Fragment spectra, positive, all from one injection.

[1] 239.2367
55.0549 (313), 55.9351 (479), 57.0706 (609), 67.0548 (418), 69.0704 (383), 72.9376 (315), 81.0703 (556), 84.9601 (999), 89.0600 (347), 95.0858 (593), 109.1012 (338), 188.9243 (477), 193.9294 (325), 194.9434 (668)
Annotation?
Likely formula C16H30O ([M+H]+, ion C16H31O+). Much of the strong signal is not assigned to this ion. Retention 14 s.

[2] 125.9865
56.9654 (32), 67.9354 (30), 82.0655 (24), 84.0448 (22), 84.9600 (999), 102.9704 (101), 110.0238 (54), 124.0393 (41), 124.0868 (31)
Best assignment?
Likely calcium adduct ion: CaC3H4NO2+. Retention 14 s.

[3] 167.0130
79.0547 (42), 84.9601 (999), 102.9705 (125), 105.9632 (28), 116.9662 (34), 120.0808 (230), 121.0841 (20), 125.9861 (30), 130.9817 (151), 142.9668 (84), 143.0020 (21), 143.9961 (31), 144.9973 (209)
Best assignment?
Reads as inorganic or metal-containing ion. Retention 15 s.

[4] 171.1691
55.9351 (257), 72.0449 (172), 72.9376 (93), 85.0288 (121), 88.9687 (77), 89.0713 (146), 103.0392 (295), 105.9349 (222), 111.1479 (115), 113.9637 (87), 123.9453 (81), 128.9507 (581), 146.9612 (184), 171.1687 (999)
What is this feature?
Neutral losses: C2H4O2 to 111.1479. Retention 15 s.

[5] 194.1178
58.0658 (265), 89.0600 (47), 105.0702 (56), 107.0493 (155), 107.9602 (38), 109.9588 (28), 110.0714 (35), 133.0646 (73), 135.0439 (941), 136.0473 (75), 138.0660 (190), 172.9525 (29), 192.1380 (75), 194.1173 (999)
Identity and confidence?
[M]+ of C11H16NO2; best candidate, uncertain: (4-carboxyphenyl)methyl-trimethylazanium, C[N+](C)(C)Cc1ccc(C(=O)O)cc1. Retention 15 s.
Peaks: 58.0658 C3H8N+; 105.0702 C8H9+ (C3H7NO2 lost); 107.0493 C7H7O+ (C4H9NO lost); 133.0646 C9H9O+ (C2H7NO lost); 135.0439 C8H7O2+ (C3H9N lost); 194.1173 precursor
Chance of each structure for C11H16NO2 [M]+: 0.53 (4-carboxyphenyl)methyl-trimethylazanium, C[N+](C)(C)Cc1ccc(C(=O)O)cc1; 0.06 (3-carboxyphenyl)methyl-trimethylazanium, C[N+](C)(C)Cc1cccc(C(=O)O)c1; 0.41 none of these

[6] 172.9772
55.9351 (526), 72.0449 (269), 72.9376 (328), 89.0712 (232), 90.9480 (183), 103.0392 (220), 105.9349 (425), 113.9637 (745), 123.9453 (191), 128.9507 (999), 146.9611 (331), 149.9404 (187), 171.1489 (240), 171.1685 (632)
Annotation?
Reads as inorganic or metal-containing ion. Retention 16 s.

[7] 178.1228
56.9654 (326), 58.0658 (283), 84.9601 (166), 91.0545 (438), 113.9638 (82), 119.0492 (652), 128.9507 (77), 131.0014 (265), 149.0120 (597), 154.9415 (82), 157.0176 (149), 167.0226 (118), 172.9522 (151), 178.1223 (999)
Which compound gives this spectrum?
Likely formula C11H15NO ([M+H]+, ion C11H16NO+). Retention 16 s.

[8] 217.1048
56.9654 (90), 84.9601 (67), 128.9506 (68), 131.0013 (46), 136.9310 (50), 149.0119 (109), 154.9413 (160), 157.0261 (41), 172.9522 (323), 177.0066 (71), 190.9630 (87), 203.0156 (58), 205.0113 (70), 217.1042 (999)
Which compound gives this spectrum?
Reads as inorganic or metal-containing ion. A better scan would help confirm this. Retention 17 s.

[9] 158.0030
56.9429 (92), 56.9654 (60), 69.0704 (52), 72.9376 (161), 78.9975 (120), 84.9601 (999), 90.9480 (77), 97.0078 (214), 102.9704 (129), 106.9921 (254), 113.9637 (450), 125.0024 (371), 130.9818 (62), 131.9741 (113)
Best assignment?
Reads as inorganic or metal-containing ion. Retention 17 s.

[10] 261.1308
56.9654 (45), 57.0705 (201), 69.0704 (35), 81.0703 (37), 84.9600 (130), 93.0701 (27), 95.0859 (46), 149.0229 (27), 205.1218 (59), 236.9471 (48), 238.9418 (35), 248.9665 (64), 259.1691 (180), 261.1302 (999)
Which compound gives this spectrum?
Tentative composition C10H22NaO6+. This ion alone may not settle the call. Retention 17 s.

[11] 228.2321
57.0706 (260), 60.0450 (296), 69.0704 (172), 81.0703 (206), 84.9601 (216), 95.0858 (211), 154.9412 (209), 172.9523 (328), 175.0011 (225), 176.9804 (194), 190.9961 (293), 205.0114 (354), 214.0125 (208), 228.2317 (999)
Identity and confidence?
Tentative composition C14H30NO+. Retention 18 s.

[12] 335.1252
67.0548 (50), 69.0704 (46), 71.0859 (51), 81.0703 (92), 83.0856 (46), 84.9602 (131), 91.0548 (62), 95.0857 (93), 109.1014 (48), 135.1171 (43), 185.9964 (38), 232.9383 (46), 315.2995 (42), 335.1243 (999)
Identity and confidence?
Likely formula C19H20O4 ([M+Na]+, ion C19H20NaO4+). A better scan would help confirm this. Retention 19 s.
Peaks: 67.0548 C5H7+; 69.0704 C5H9+; 71.0859 C5H11+; 81.0703 C6H9+; 83.0856 C6H11+; 91.0548 C7H7+; 95.0857 C7H11+; 109.1014 C8H13+; 135.1171 C10H15+; 335.1243 precursor

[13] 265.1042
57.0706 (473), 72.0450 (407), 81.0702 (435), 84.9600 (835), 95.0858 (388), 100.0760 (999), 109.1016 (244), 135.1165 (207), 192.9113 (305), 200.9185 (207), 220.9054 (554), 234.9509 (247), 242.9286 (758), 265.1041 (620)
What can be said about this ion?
Small ions: 135.1165 C10H15+, 109.1016 C8H13+, 100.0760 C5H10NO+, 95.0858 C7H11+, 81.0702 C6H9+, 72.0450 C3H6NO+, 57.0706 C4H9+. Retention 19 s.

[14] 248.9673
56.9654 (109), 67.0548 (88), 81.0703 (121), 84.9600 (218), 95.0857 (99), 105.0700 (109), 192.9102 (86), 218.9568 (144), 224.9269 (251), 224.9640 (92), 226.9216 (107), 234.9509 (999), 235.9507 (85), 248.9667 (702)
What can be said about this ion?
Neutral losses: CH2O to 218.9568. Formula candidates: C9H11BrClO+ (49% of fragment height). Top candidate: [M+H]+ of C9H10BrClO. Assuming C9H11BrClO+: fragments: 234.9509 C8H9BrClO+, 218.9568 C8H9BrCl+, 105.0700 C8H9+, 95.0857 C7H11+, 81.0703 C6H9+, 67.0548 C5H7+. Retention 20 s.

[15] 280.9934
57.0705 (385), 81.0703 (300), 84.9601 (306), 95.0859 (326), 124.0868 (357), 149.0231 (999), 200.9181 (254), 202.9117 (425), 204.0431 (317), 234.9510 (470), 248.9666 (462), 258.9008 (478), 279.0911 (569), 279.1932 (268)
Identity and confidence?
Neutral losses: CH4O to 248.9666, C2H6O to 234.9510. Small ions: 57.0705 C4H9+. Retention 20 s.

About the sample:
Instrument: Q Exactive Plus
Method: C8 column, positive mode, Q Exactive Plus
Run type: blank
Data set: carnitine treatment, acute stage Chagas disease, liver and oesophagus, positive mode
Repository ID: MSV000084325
